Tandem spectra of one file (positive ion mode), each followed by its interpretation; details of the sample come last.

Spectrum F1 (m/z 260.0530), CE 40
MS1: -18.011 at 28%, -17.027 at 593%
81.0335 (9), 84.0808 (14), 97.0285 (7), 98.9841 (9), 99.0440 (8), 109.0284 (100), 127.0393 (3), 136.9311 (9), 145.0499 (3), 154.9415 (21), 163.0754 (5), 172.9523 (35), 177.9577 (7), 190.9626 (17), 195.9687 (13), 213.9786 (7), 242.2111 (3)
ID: Low-mass fragments fit 109.0284 C6H5O2+, 99.0440 C5H7O2+, 97.0285 C5H5O2+, 81.0335 C5H5O+. No formula scored well. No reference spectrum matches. tR 12.7 min.

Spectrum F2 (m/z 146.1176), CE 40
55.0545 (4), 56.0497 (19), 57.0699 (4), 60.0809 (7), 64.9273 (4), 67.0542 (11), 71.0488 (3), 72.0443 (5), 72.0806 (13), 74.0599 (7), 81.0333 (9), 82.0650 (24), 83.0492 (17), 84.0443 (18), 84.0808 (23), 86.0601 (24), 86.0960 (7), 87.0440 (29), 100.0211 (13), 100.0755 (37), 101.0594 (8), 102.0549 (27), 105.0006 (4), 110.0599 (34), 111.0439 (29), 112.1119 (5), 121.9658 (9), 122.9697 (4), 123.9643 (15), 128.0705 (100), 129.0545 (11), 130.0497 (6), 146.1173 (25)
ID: Composition C7H16NO2+; not identified further. The spectrum may be mixed. tR 12.7 min.
Peaks: 146.1173: precursor; 102.0549: C4H8NO2+ loss of C3H8; 101.0594: C5H9O2+ loss of C2H7N; 100.0755: C5H10NO+ loss of C2H6O; 87.0440: C4H7O2+ loss of C3H9N; 86.0960: C5H12N+ loss of C2H4O2; 86.0601: C4H8NO+ loss of C3H8O; 84.0808: C5H10N+ loss of C2H6O2; 84.0443: C4H6NO+ loss of C3H10O; 83.0492: C5H7O+ loss of C2H9NO; 82.0650: C5H8N+ loss of C2H8O2; 74.0599: C3H8NO+ loss of C4H8O; 72.0806: C4H10N+ loss of C3H6O2; 72.0443: C3H6NO+ loss of C4H10O; 67.0542: C5H7+ loss of C2H9NO2; 60.0809: C3H10N+ loss of C4H6O2; 56.0497: C3H6N+ loss of C4H10O2

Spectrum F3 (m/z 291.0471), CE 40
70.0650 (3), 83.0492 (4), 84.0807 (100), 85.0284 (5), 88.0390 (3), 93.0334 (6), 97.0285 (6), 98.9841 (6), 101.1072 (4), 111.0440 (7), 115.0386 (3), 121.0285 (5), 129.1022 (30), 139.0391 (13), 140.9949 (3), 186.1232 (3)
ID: Low-mass fragments fit 139.0391 C7H7O3+, 111.0440 C6H7O2+, 97.0285 C5H5O2+, 93.0334 C6H5O+, 85.0284 C4H5O2+, 84.0807 C5H10N+. Possible markers: 84.0807 (lysine or pipecolate immonium). No formula scored well. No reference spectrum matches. The spectrum may be mixed. tR 12.9 min.

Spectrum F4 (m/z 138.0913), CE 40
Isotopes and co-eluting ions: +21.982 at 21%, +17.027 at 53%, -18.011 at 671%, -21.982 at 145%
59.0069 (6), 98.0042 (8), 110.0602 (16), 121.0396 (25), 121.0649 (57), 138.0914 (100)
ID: Likely formula C8H11NO ([M+H]+, ion C8H12NO+). tR 13.1 min.
Candidates for C8H11NO [M+H]+, with the chance of each: Tyramine, NCCc1ccc(O)cc1: 0.30; none of these: 0.70
Peaks: 138.0914: precursor; 121.0649: C8H9O+ loss of NH3; 110.0602: C6H8NO+ loss of C2H4

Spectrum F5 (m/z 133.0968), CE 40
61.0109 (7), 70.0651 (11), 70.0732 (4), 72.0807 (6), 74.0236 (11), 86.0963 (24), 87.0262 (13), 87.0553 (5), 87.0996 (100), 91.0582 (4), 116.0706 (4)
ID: Composition C5H13N2O2+; not identified further. Much of the strong signal is not assigned to this ion. The spectrum may be mixed. tR 13.2 min.

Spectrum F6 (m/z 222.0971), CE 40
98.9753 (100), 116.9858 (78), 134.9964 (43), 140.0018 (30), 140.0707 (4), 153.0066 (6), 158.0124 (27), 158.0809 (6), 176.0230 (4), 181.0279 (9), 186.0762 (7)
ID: Tentative composition C8H16NO6+. This spectrum alone may not be enough to confirm it. Much of the strong signal is not assigned to this ion. The spectrum may be mixed. tR 13.2 min.

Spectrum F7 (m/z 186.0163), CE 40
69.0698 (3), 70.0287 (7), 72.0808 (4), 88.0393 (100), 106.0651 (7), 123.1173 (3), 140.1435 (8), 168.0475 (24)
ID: [M+H]+ of C3H8NO6P; a weak lead is O-phosphoserine, NC(COP(=O)(O)O)C(=O)O or something close to it. The spectrum may be mixed. tR 13.4 min.
Candidates for C3H8NO6P [M+H]+, with the chance of each: O-phosphoserine, NC(COP(=O)(O)O)C(=O)O: 0.42; none of these: 0.58
Peaks: 88.0393: C3H6NO2+ loss of H3PO4; 70.0287: C3H4NO+

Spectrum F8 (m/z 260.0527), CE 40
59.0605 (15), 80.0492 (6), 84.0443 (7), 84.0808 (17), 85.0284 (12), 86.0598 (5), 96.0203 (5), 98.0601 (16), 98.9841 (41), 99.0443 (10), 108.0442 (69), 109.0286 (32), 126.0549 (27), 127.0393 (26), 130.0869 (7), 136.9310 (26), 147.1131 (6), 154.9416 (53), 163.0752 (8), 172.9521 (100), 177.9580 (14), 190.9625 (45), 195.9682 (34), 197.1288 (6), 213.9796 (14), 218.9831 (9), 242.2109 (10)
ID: Tentative composition C6H15NO8P+. Much of the strong signal is not assigned to this ion. The spectrum may be mixed. tR 13.4 min.

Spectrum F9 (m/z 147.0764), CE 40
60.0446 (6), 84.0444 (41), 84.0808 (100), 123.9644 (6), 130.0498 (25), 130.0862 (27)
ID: Composition C5H11N2O3+; not identified further. The spectrum may be mixed. tR 13.5 min.

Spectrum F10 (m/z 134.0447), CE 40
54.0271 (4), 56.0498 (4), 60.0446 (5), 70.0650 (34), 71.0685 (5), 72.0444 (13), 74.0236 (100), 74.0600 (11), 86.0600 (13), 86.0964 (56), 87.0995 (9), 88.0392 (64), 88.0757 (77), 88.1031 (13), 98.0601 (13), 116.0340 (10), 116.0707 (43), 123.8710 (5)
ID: [M+H]+ of C4H7NO4, probably Aspartic acid, NC(CC(=O)O)C(=O)O. The spectrum may be mixed. tR 13.5 min.

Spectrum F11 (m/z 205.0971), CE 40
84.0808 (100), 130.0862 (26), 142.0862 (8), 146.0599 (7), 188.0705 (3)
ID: [M+H]+ of C11H12N2O2, probably Tryptophan, NC(Cc1c[nH]c2ccccc12)C(=O)O. The spectrum may be mixed. tR 13.6 min.
Candidates for C11H12N2O2 [M+H]+, with the chance of each: Tryptophan, NC(Cc1c[nH]c2ccccc12)C(=O)O: 0.72; none of these: 0.28
Peaks: 146.0599: C9H8NO+ loss of C2H5NO; 84.0808: C5H10N+

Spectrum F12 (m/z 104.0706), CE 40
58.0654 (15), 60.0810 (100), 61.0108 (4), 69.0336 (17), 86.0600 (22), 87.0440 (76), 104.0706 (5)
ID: Likely formula C4H9NO2 ([M+H]+, ion C4H10NO2+). The spectrum may be mixed. tR 13.6 min.
Candidates for C4H9NO2 [M+H]+, with the chance of each: gamma-Aminobutyric acid, NCCCC(=O)O: 0.31; 3-Aminobutanoic acid, CC(N)CC(=O)O: 0.04; none of these: 0.65
Peaks: 104.0706: precursor; 87.0440: C4H7O2+ loss of NH3; 86.0600: C4H8NO+ loss of H2O; 69.0336: C4H5O+ loss of H2O + NH3; 60.0810: C3H10N+ loss of CO2; 58.0654: C3H8N+ loss of CH2O2

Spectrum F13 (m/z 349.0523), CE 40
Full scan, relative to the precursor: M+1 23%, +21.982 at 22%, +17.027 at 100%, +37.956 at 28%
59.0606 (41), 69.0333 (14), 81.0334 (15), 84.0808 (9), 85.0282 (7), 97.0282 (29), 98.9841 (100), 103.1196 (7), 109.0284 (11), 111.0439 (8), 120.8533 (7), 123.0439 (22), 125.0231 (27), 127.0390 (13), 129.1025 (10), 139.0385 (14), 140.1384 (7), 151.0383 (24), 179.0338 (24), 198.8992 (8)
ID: Low-mass fragments fit 139.0385 C7H7O3+, 129.1025 C6H13N2O+, 127.0390 C6H7O3+, 125.0231 C6H5O3+, 123.0439 C7H7O2+, 111.0439 C6H7O2+, 109.0284 C6H5O2+, 97.0282 C5H5O2+, 85.0282 C4H5O2+, 84.0808 C5H10N+, 81.0334 C5H5O+, 69.0333 C4H5O+, 59.0606 C2H7N2+. No formula scored well. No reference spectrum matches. tR 13.6 min.

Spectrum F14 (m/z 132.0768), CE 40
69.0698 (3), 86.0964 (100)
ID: Composition C4H10N3O2+; not identified further. Much of the strong signal is not assigned to this ion. The spectrum may be mixed. tR 13.9 min.

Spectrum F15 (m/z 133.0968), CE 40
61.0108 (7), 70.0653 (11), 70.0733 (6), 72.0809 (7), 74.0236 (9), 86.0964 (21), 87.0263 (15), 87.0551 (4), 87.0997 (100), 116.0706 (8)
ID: Composition C5H13N2O2+; not identified further. Much of the strong signal is not assigned to this ion. The spectrum may be mixed. tR 13.9 min.

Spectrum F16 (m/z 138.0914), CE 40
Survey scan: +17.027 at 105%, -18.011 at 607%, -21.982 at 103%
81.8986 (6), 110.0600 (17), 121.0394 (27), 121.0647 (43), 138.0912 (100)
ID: Likely formula C8H11NO ([M+H]+, ion C8H12NO+). tR 13.9 min.
Candidates for C8H11NO [M+H]+, with the chance of each: Tyramine, NCCc1ccc(O)cc1: 0.30; 3-amino-3-methylcyclohepta-1,4,6-trien-1-ol, CC1(N)C=CC=CC(O)=C1: 0.05; none of these: 0.65
Peaks: 138.0912: precursor; 121.0647: C8H9O+ loss of NH3; 110.0600: C6H8NO+ loss of C2H4

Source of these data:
Source given for the study: Homo sapiens
Mass spectrometer: Thermo Q Exactive Plus Orbitrap
Study design: Metabolomics of myeloid cells isolated from glioblastoma patients, comparing tumor-infiltrating cells with peripheral blood cells. The study examines the creatine pathway in tumor-associated myeloid cells.
Preparation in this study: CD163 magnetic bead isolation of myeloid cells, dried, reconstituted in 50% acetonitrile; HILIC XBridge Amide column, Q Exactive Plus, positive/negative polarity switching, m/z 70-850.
This injection: chromatography: HILIC; Water''s Xbridge amide (100 x 3mm, 3.5 um); material: Brain
Data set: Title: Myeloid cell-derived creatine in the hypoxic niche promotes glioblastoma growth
